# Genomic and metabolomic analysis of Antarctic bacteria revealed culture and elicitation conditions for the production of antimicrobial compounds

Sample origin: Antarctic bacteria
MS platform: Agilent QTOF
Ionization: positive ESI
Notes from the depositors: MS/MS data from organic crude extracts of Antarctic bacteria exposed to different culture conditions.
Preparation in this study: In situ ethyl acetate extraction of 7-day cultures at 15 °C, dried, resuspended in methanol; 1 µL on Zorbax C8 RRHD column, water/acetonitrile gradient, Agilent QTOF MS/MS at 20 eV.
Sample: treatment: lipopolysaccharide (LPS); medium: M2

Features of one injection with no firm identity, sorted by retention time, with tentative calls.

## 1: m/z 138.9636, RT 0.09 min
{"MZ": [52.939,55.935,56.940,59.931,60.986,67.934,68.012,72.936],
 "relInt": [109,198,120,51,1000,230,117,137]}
Reads as inorganic or metal-containing ion. This scan alone may not settle the call.

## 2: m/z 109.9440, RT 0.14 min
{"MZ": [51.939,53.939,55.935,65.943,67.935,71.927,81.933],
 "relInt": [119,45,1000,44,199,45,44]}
Reads as inorganic or metal-containing ion.

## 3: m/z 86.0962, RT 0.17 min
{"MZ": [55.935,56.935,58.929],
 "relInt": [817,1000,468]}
Tentative composition C5H12N+. Some main peaks are unassigned, so the spectrum may be mixed.

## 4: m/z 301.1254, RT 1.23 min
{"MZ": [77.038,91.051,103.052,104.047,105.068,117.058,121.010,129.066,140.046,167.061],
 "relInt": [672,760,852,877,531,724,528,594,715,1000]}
No formula scored well. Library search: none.

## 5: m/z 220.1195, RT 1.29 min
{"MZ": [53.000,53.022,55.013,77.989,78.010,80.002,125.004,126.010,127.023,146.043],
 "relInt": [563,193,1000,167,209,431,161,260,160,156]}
Tentative composition C10H14N5O+. This scan alone may not settle the call. Some main peaks are unassigned, so the spectrum may be mixed.

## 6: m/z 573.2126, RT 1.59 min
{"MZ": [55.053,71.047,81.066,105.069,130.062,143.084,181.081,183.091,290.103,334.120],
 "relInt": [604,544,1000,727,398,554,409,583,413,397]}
Low-mass fragments fit 55.053 C4H7+. No formula scored well. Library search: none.

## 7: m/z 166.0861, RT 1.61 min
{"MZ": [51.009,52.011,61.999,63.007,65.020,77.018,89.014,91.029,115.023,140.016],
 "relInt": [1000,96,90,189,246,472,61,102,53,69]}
C9H12NO2+; most likely C9H11NO2 as [M+H]+. No structure assigned. Some main peaks are unassigned, so the spectrum may be mixed.

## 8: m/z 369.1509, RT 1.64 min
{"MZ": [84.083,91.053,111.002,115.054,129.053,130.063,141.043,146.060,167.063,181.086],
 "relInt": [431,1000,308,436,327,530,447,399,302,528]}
Low-mass fragments fit 115.054 C9H7+. No formula scored well. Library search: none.

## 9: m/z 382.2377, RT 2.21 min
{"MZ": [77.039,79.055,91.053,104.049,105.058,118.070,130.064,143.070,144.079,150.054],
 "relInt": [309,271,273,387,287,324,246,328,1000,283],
 "annotation": ["C6H5+","C6H7+","C7H7+","C7H6N+","","","C9H8N+","C7H11O3+","C10H10N+","C8H8NO2+"]}
Tentative composition C24H32NO3+.

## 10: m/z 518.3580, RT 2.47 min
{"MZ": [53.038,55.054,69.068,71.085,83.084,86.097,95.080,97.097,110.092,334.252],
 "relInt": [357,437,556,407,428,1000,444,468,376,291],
 "annotation": ["C4H5+","C4H7+","C5H9+","C5H11+","C6H11+","C5H12N+","","","","C17H37NO3P+"]}
Tentative composition C27H53NO6P+. This ion alone may not settle the call.
